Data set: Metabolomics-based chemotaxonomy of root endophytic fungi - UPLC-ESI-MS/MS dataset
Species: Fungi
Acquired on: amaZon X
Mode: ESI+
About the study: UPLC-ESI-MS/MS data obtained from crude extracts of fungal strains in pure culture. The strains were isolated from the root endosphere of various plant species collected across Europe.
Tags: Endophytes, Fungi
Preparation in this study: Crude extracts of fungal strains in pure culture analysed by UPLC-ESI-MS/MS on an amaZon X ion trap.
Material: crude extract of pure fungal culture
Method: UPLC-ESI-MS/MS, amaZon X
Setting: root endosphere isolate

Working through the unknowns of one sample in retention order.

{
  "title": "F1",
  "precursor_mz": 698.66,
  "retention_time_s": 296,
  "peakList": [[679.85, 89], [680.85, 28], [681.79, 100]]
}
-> Likely inorganic or metal-containing ion.

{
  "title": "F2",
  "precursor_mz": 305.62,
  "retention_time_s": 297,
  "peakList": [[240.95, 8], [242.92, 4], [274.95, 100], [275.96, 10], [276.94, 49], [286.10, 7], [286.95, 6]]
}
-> Likely inorganic or metal-containing ion.

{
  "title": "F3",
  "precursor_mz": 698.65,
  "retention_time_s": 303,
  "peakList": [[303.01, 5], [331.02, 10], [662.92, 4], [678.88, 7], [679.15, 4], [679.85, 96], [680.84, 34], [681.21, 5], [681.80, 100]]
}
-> Likely inorganic or metal-containing ion.
